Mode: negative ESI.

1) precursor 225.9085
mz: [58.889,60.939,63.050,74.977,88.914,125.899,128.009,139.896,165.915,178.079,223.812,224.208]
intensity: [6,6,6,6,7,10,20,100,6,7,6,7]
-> Likely inorganic or metal-containing ion. (p = 0.80). Eluted at 4 s. Energy setting: 30.

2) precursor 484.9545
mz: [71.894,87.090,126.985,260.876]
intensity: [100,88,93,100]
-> Likely inorganic or metal-containing ion. (p = 0.65). Eluted at 5 s. Energy setting: 30.

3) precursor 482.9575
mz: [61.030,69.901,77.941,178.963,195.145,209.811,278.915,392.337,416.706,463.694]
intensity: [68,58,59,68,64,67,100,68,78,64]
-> Likely inorganic or metal-containing ion. (p = 0.65). Eluted at 6 s. Energy setting: 30.

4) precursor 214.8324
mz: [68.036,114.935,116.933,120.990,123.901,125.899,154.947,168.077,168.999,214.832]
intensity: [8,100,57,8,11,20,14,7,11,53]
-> Likely inorganic or metal-containing ion. (p = 0.80). Eluted at 7 s. Energy setting: 30.

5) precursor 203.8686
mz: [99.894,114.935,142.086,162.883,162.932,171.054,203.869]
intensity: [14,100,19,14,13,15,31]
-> Likely inorganic or metal-containing ion. (p = 0.65). Eluted at 7 s. Energy setting: 30.

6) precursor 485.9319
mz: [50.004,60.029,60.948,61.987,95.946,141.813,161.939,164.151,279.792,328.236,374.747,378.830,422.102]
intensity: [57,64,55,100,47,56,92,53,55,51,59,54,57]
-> Likely inorganic or metal-containing ion. (p = 0.65). Eluted at 4 s. Energy setting: 30.

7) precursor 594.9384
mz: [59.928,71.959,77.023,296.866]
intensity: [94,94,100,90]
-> Likely inorganic or metal-containing ion. (p = 0.65). Eluted at 4 s. Energy setting: 30.

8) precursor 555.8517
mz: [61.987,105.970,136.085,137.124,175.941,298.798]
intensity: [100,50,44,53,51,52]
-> Likely inorganic or metal-containing ion. (p = 0.65). Eluted at 5 s. Energy setting: 30.

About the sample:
MS platform: Thermo Q Exactive HF-X Orbitrap
Study design: Lipidomics of plasma lipoprotein fractions separated by size exclusion chromatography from transgenic mice carrying human PNPLA3 I148M or wild-type PNPLA3. The aim is to compare triglyceride abundance across VLDL fractions to assess VLDL secretion differences.
Sample: method: reversed phase C30, polarity switching; run type: pooled QC; chromatography: Reversed phase; Thermo Accucore C30 (150 x 2.1 mm, 2.6 µm); material: Blood (plasma); sample source: Plasma VLDL Fraction
Study: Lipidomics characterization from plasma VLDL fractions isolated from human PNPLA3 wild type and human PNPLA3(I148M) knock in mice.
